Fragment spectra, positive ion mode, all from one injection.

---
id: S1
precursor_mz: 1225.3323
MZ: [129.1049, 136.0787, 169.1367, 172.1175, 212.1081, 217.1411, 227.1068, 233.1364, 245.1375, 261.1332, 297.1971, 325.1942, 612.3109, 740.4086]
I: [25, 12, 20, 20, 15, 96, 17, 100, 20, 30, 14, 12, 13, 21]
By mass alone: 172.1175 C6H14N5O+. Observed at 5.3 min.

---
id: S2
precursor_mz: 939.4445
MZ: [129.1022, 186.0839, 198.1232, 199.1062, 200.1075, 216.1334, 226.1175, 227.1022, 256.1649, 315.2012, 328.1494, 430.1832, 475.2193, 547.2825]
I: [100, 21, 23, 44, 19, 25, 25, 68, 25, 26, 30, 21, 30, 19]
Not annotated. Observed at 4.6 min.

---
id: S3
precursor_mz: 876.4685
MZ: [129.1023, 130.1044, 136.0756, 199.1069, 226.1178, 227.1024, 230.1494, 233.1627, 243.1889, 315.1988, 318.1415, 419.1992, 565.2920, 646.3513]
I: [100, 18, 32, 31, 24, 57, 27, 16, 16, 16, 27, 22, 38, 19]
No annotation. Observed at 4.9 min.

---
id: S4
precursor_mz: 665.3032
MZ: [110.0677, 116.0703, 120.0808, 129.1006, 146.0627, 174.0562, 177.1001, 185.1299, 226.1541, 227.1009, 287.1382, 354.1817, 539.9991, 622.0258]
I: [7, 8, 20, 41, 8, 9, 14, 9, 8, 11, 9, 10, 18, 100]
By mass alone: 120.0808 C8H10N+, 116.0703 C5H10NO2+. Often a marker: 120.0808 (phenylalanine immonium); isomers are possible. Observed at 4.9 min.

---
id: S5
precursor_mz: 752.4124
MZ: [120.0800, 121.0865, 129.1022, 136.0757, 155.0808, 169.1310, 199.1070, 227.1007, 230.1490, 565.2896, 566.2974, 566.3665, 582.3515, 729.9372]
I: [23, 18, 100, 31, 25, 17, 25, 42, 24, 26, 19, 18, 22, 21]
Unassigned. Observed at 4.8 min.

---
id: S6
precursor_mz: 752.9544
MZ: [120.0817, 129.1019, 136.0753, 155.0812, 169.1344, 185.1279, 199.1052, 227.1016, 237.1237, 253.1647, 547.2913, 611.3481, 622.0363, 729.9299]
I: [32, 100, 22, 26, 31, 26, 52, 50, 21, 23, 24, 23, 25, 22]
By mass alone: 169.1344 C9H17N2O+, 120.0817 C8H10N+. Often a marker: 120.0817 (phenylalanine immonium); isomers are possible. Observed at 4.7 min.

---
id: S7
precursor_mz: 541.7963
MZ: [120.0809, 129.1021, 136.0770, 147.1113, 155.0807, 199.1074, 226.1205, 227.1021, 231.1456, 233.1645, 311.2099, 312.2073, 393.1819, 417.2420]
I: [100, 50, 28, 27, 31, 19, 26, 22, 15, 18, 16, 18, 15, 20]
By mass alone: 147.1113 C6H15N2O2+, 120.0809 C8H10N+. Often a marker: 120.0809 (phenylalanine immonium); isomers are possible. Observed at 4.6 min.

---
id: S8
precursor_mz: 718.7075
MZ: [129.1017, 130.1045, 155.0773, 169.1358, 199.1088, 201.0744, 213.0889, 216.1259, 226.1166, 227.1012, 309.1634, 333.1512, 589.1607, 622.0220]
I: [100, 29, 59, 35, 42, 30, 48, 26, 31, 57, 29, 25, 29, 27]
No confident match or formula. Observed at 4.7 min.

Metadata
Organism or sample type: Homo sapiens
Mass spectrometer: maXis
Preparation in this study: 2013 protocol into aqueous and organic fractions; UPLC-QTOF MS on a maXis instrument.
Method: aqueous extract, maXis
Material: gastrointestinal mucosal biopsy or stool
Project: Human dataset
MassIVE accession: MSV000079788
